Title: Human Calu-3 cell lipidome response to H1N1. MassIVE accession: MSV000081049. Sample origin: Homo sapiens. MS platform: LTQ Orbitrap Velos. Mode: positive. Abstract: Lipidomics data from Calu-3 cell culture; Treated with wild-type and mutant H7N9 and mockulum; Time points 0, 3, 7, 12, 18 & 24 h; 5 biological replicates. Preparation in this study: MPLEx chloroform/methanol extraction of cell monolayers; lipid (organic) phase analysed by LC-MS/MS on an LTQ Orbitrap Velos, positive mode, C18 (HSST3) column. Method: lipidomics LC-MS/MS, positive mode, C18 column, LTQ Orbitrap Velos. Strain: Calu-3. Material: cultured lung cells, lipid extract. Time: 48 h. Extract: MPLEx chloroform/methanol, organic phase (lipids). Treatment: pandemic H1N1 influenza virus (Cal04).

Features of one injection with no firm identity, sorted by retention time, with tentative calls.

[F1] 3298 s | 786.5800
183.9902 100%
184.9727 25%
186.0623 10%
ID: Ion formula probably C44H83NO8P+. The selected precursor is its M+2 isotope peak.

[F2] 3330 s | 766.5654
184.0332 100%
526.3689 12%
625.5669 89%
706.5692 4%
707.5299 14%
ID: Ion formula probably C44H79NO7P+. The selected precursor is its M+2 isotope peak.

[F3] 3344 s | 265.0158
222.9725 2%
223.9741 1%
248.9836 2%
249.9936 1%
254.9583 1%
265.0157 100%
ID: Likely inorganic or metal-containing ion.

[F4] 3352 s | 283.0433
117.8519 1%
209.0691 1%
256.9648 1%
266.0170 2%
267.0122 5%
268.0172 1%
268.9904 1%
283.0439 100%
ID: Tentative formulas, best first: C12H16BrN2O+ 0.27; C11H8N4NaO4+ 0.11. Neutral losses: NH3 to 266.0170.

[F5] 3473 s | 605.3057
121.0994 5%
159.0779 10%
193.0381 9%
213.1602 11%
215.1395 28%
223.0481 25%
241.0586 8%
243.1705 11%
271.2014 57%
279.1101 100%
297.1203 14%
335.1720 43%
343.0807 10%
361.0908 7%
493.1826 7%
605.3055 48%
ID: Tentative formulas, best first: C29H46N2NaO10+ 0.11.

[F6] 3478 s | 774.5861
163.8903 5%
184.1101 100%
507.5561 8%
509.2879 13%
651.6068 5%
731.5336 71% (C43H73NO8+•)
ID: Ion formula probably C46H80NO8+.

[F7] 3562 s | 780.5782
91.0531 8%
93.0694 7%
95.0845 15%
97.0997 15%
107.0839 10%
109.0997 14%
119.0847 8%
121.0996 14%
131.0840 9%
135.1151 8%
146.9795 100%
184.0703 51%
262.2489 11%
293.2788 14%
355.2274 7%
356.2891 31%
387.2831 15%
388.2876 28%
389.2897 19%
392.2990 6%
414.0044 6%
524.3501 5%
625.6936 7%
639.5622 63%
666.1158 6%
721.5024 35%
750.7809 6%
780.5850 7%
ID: Neutral losses: C3H9N to 721.5024. Low-mass fragments fit 119.0847 C9H11+, 93.0694 C7H9+.

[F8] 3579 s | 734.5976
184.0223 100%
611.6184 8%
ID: Ion formula probably C41H83NO7P+. The selected precursor is its M+2 isotope peak.

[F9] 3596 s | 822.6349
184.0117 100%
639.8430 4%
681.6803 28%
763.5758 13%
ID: Ion formula probably C48H89NO7P+. This scan alone may not settle the call.

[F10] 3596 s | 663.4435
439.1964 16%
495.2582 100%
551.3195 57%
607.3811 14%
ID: Tentative formulas, best first: C38H63O9+ 0.15. Neutral losses: C4H8 to 607.3811.

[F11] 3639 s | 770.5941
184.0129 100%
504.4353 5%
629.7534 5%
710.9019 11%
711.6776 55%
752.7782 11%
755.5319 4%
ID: Ion formula probably C42H84NNaO7P+. The selected precursor is its M+2 isotope peak.

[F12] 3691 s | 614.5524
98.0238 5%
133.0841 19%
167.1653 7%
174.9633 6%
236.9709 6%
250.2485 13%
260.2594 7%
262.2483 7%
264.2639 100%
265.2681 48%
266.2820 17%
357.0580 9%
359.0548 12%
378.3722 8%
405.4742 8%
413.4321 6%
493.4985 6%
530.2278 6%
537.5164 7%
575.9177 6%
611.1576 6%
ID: Ion formula probably C40H72NO3+.

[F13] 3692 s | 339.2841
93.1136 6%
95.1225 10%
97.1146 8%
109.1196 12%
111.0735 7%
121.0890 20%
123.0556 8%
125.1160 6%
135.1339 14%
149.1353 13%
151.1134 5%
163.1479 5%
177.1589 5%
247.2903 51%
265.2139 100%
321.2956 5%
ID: Low-mass fragments fit 163.1479 C12H19+, 123.0556 C6H7N2O+.

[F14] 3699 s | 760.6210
184.0765 100% (C12H10NO+)
586.4007 4%
735.4731 11%
737.4796 5%
742.4811 7%
ID: Likely the lipid PC O-35:1 (C43H86NO7P, [M+H]+).

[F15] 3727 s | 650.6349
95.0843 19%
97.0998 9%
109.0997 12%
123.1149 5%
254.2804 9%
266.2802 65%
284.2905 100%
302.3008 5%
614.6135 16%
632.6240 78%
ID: Neutral losses: H2O to 632.6240, 2 H2O to 614.6135.

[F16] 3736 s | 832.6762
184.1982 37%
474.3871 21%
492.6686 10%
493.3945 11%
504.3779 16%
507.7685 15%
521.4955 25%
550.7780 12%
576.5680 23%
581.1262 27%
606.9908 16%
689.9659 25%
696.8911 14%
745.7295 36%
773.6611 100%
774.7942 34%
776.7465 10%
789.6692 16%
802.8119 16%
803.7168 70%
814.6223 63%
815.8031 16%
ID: Ion formula probably C47H95NO8P+. This scan alone may not settle the call.

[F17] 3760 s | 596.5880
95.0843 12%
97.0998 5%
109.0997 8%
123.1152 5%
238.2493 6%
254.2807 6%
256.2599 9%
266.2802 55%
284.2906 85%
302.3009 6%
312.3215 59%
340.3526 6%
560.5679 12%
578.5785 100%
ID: Neutral losses: H2O to 578.5785, 2 H2O to 560.5679.

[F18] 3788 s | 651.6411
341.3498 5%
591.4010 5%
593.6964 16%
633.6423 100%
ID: Likely inorganic or metal-containing ion.

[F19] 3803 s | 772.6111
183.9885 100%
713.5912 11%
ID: Ion formula probably C42H86NNaO7P+. The selected precursor is its M+2 isotope peak.
